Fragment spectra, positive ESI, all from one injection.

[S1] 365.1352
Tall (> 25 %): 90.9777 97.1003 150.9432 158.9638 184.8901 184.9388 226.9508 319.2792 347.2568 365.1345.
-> Low-mass fragments fit 97.1003 C7H13+. It comes off at 9.2 min.

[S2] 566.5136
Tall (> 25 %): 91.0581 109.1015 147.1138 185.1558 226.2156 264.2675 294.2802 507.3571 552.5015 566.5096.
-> Ion formula probably C35H68NO4+. Some main peaks are unassigned, so the spectrum may be mixed. It comes off at 9.2 min.

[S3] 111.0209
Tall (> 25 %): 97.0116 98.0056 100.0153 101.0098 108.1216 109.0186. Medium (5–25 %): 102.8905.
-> Ion formula probably C2H8O3P+. A better scan would help confirm this. Some main peaks are unassigned, so the spectrum may be mixed. It comes off at 9.3 min.

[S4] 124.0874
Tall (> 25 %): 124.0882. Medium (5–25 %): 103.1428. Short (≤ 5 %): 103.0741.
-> Ion formula probably C6H10N3+. A better scan would help confirm this. It comes off at 9.3 min.

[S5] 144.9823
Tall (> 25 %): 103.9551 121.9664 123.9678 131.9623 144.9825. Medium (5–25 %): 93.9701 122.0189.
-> Reads as inorganic or metal-containing ion. Estimated probability 0.80. It comes off at 9.3 min.

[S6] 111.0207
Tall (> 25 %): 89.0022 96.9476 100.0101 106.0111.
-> Ion formula probably C2H8O3P+. A better scan would help confirm this. Some main peaks are unassigned, so the spectrum may be mixed. It comes off at 9.3 min.

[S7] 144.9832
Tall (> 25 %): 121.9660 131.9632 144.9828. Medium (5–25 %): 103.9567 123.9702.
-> Ion formula probably C5H2N2NaS+. A better scan would help confirm this. Some main peaks are unassigned, so the spectrum may be mixed. It comes off at 9.3 min.

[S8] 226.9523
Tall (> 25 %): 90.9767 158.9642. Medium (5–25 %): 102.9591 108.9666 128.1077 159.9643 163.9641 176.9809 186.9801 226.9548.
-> Reads as salt cluster ion (C3H3O6Na4+). A better scan would help confirm this. Estimated probability 0.95. It comes off at 9.4 min.

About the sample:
Source: Homo sapiens
Mass spectrometer: maXis
Study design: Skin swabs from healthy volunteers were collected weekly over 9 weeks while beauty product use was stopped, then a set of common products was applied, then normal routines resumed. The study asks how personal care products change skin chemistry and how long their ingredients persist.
Run details: material: skin swab, Foot; method: C18 positive ESI, maXis Q-TOF; time: week 9; clinical group: healthy; treatment: personal products resumed
Title: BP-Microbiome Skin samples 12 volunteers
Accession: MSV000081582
